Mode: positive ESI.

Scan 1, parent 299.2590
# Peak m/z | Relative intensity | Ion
81.069 | 0.49 | C6H9+
91.054 | 0.31 | C7H7+
95.086 | 0.81 | C7H11+
97.101 | 0.19 | C7H13+
105.071 | 0.28 | C8H9+ (C10H26O3 lost)
107.085 | 0.54 | C8H11+ (C10H24O3 lost)
109.102 | 1.00 | C8H13+ (C10H22O3 lost)
119.087 | 0.26 | C9H11+ (C9H24O3 lost)
121.102 | 0.25 | C9H13+ (C9H22O3 lost)
123.117 | 0.59 | C9H15+ (C9H20O3 lost)
133.101 | 0.50 | C10H13+ (C8H22O3 lost)
137.131 | 0.28 | 
141.130 | 0.60 | 
147.118 | 0.21 | C11H15+ (C7H20O3 lost)
149.134 | 0.19 | C11H17+ (C7H18O3 lost)
161.133 | 0.15 | C12H17+ (C6H18O3 lost)
163.150 | 0.20 | 
169.162 | 0.15 | 
183.176 | 0.15 | C12H23O+ (C6H12O2 lost)
189.166 | 0.17 | 
219.212 | 0.15 | C16H27+ (C2H8O3 lost)
253.252 | 0.22 | C17H33O+ (CH2O2 lost)
Call: Tentatively 10-Oxooctadecanoic acid, CCCCCCCCC(=O)CCCCCCCCC(=O)O (C18H34O3, [M+H]+). Retention time: 281 s.
Ranked candidates for C18H34O3 [M+H]+: 10-Oxooctadecanoic acid, CCCCCCCCC(=O)CCCCCCCCC(=O)O 60%; FA 18:1+1O, CCCCCCCCC1OC1CCCCCCCC(=O)O 4%; none of these 36%

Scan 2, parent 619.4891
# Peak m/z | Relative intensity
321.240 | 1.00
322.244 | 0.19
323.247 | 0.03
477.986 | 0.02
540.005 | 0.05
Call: Ion formula probably C36H68NaO6+. Retention time: 281 s.

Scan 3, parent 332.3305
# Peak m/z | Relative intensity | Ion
91.054 | 0.63 | C7H7+
92.057 | 0.16 | 
104.063 | 0.06 | 
105.073 | 0.06 | 
119.086 | 0.21 | C9H11+
131.087 | 0.07 | C10H11+
133.105 | 0.07 | 
136.113 | 0.07 | C9H14N+ (C14H28 lost)
143.084 | 0.07 | 
149.084 | 0.06 | 
165.092 | 0.06 | 
167.077 | 0.07 | 
169.083 | 0.06 | 
173.130 | 0.11 | 
212.232 | 0.05 | 
231.211 | 0.07 | C17H27+ (C6H15N lost)
240.270 | 1.00 | C16H34N+ (C7H8 lost)
241.272 | 0.24 | 
245.138 | 0.06 | 
332.332 | 0.36 | precursor
Call: [M]+ of C23H42N; probably Benzyl-dimethyl-tetradecylammonium, CCCCCCCCCCCCCC[N+](C)(C)Cc1ccccc1 or a near isomer. Class: Benzene and substituted derivatives. This scan alone may not settle the call. Retention time: 287 s.
Ranked candidates for C23H42N [M]+: Benzyl-dimethyl-tetradecylammonium, CCCCCCCCCCCCCC[N+](C)(C)Cc1ccccc1 90%; none of these 10%

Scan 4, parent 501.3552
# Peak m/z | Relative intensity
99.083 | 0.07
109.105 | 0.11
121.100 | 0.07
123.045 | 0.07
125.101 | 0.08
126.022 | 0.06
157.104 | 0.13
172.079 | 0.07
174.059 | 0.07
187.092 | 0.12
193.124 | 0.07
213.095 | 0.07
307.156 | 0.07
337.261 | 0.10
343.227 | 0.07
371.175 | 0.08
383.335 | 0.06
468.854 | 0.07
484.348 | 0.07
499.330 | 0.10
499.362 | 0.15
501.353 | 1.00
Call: Ion formula probably C29H50NaO5+. Another ion of the same compound would help confirm this. Retention time: 290 s.

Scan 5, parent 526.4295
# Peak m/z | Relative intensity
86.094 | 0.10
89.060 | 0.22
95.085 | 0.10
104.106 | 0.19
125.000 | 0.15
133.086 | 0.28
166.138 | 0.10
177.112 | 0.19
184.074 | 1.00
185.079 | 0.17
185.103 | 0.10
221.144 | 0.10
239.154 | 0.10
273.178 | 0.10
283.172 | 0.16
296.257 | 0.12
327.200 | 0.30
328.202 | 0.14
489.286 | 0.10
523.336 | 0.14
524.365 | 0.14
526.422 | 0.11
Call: Fragments with one fitting formula: 104.106 C5H14NO+, 89.060 C4H9O2+. Retention time: 294 s.

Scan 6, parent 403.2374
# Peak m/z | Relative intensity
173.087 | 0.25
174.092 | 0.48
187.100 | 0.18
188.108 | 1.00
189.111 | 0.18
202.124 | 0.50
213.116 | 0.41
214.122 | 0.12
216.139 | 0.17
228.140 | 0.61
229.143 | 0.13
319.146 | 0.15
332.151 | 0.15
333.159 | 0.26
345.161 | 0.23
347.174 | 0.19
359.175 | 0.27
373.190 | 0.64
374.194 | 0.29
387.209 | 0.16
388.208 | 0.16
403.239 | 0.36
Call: The ion at 202.124 would be the monomer if this is a proton-bound dimer. Neutral losses: C4H8 to 347.174. Formula candidates: C26H31N2O2+ (score 0.60, explains 79%). Assuming C26H31N2O2+: peaks explained: 387.209 C25H27N2O2+, 373.190 C24H25N2O2+, 359.175 C23H23N2O2+, 347.174 C22H23N2O2+, 345.161 C22H21N2O2+, 333.159 C21H21N2O2+, 319.146 C20H19N2O2+, 228.140 C15H18NO+, 216.139 C14H18NO+, 202.124 C13H16NO+, 188.108 C12H14NO+, 174.092 C11H12NO+. Retention time: 298 s.

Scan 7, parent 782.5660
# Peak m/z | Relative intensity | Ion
87.093 | 0.04 | 
131.087 | 0.05 | C10H11+
135.105 | 0.04 | 
140.076 | 0.04 | 
146.982 | 0.13 | 
184.074 | 1.00 | C5H15NO4P+
185.075 | 0.11 | 
220.900 | 0.04 | 
241.194 | 0.04 | 
253.181 | 0.04 | 
332.104 | 0.04 | 
353.228 | 0.04 | 
373.184 | 0.05 | 
439.850 | 0.04 | 
597.497 | 0.05 | 
598.498 | 0.04 | 
721.469 | 0.04 | 
722.477 | 0.05 | 
724.359 | 0.04 | 
761.460 | 0.04 | 
780.549 | 0.06 | 
782.573 | 0.09 | precursor
Call: A weak lead: PC 36:4, C44H80NO8P, [M+H]+. Retention time: 300 s.

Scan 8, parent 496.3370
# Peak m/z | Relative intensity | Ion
86.098 | 0.08 | C5H12N+
87.052 | 0.08 | 
104.105 | 0.08 | 
105.073 | 0.08 | 
106.063 | 0.09 | 
107.089 | 0.08 | 
124.993 | 0.08 | 
135.007 | 0.10 | 
135.107 | 0.09 | 
139.045 | 0.10 | 
157.091 | 0.10 | 
165.088 | 0.10 | 
169.044 | 0.08 | 
181.019 | 0.09 | 
184.074 | 1.00 | C5H15NO4P+
191.073 | 0.09 | 
203.110 | 0.10 | 
259.170 | 0.09 | C17H23O2+
322.310 | 0.08 | C21H40NO+ (C3H11O6P lost)
389.186 | 0.08 | 
395.271 | 0.08 | C23H40O3P+ (CH11NO4 lost)
481.128 | 0.08 | 
Call: Ion formula probably C24H51NO7P+. Class: Glycerophospholipids. Retention time: 300 s.

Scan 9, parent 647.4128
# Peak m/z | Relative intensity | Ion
100.980 | 0.06 | 
104.060 | 0.06 | 
113.021 | 0.08 | 
117.028 | 0.06 | 
125.134 | 0.06 | C9H17+
137.098 | 0.06 | 
141.018 | 0.13 | C6H5O4+
149.099 | 0.06 | 
159.030 | 0.18 | C6H7O5+
165.092 | 1.00 | C10H13O2+
166.093 | 0.25 | 
173.144 | 0.06 | 
205.121 | 0.06 | C13H17O2+
255.210 | 0.06 | C19H27+
308.200 | 0.06 | 
315.192 | 0.06 | 
320.269 | 0.06 | 
335.254 | 0.24 | 
336.255 | 0.06 | 
379.183 | 0.06 | 
398.314 | 0.06 | 
526.269 | 0.06 | 
Call: Ion formula probably C37H59O9+. This scan alone may not settle the call. Retention time: 319 s.
Ranked candidates for C37H58O9 [M+H]+: Cc1c(C)c2c(c(C)c1OC(=O)COC1=C(O)C(C(O)CO)OC1=O)CCC(C)(CCCC(C)CCCC(C)CCCC(C)C)O2 7%; Cc1c(C)c2c(c(C)c1OC(=O)COC1=C(O)C(=O)OC1C(O)CO)CCC(C)(CCCC(C)CCCC(C)CCCC(C)C)O2 3%; none of these 90%

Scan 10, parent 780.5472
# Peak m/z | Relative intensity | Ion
125.001 | 0.08 | 
146.983 | 0.36 | C2H5NaO4P+
164.990 | 0.06 | 
173.054 | 0.05 | 
175.149 | 0.05 | C13H19+
184.073 | 1.00 | 
185.080 | 0.08 | 
186.082 | 0.06 | 
339.266 | 0.06 | 
357.280 | 0.05 | 
404.086 | 0.05 | 
465.237 | 0.05 | C23H39NaO6P+
501.348 | 0.07 | 
575.505 | 0.08 | 
576.515 | 0.06 | 
578.539 | 0.05 | 
597.485 | 0.16 | 
598.487 | 0.13 | 
599.488 | 0.06 | 
721.475 | 0.25 | C39H71NaO8P+ (C3H9N lost)
722.489 | 0.08 | 
780.550 | 0.18 | precursor
Call: Ion formula probably C42H80NNaO8P+. Class: Glycerophospholipids. Retention time: 322 s.

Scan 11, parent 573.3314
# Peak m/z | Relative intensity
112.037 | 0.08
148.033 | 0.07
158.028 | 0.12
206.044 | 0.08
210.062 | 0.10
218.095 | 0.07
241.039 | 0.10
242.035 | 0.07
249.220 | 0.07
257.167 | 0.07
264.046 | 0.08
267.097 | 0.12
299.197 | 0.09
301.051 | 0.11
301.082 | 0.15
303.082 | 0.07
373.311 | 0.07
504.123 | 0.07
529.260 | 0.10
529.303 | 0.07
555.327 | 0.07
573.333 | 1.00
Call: Ion formula probably C28H55KO7P+. Another ion of the same compound would help confirm this. Retention time: 325 s.

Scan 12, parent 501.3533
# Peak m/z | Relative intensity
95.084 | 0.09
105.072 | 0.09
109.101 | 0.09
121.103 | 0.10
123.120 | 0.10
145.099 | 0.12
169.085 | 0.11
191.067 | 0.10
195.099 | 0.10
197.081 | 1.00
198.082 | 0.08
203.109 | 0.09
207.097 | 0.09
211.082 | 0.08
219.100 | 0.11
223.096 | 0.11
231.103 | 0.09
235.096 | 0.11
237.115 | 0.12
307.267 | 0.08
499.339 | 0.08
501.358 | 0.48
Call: Ion formula probably C32H47F2O2+. Some main peaks are unassigned, so the spectrum may be mixed. Retention time: 325 s.

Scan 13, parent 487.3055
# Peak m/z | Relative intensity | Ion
91.051 | 0.09 | 
105.071 | 0.09 | C8H9+
121.102 | 0.08 | C9H13+
123.117 | 0.06 | C9H15+
131.086 | 0.11 | C10H11+
135.119 | 0.11 | 
145.064 | 0.08 | 
151.078 | 0.13 | 
159.119 | 0.06 | 
169.088 | 0.16 | C9H13O3+
173.096 | 0.08 | C12H13O+
177.126 | 0.08 | 
181.084 | 0.08 | 
194.053 | 0.09 | 
195.103 | 0.12 | C11H15O3+
197.082 | 1.00 | C10H13O4+
198.090 | 0.19 | 
203.069 | 0.07 | 
217.086 | 0.09 | C13H13O3+
235.096 | 0.12 | C13H15O4+
373.217 | 0.07 | C26H29O2+ (C3H14O4 lost)
487.308 | 0.08 | precursor
Call: Ion formula probably C29H43O6+. Retention time: 327 s.

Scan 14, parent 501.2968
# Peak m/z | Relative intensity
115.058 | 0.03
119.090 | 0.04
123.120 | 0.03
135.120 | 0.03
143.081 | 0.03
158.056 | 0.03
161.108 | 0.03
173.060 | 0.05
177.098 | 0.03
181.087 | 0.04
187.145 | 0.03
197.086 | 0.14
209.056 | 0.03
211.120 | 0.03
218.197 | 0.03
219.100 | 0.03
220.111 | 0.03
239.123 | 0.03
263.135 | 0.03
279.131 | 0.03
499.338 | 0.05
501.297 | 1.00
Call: Ion formula probably C31H42NaO4+. Another ion of the same compound would help confirm this. Retention time: 330 s.

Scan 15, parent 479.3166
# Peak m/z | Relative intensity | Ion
81.073 | 0.06 | 
109.103 | 0.08 | 
119.079 | 0.06 | 
131.085 | 0.07 | C10H11+
135.118 | 0.06 | C10H15+
147.085 | 0.06 | 
153.124 | 0.07 | 
163.149 | 0.08 | C12H19+
165.062 | 0.05 | 
165.091 | 1.00 | C10H13O2+
166.093 | 0.13 | 
171.077 | 0.05 | 
173.141 | 0.07 | 
179.069 | 0.16 | 
187.078 | 0.09 | 
211.065 | 0.05 | 
212.081 | 0.06 | 
226.096 | 0.05 | 
227.104 | 0.05 | 
253.124 | 0.05 | C17H17O2+
275.241 | 0.06 | 
423.371 | 0.06 | 
Call: Ion formula probably C31H43O4+. This scan alone may not settle the call. Retention time: 331 s.

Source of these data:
Organism: Mus musculus
Mass spectrometer: impact
Sample: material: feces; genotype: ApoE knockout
Title: ApoE-Knockout Mice Hypoxia Antibiotics
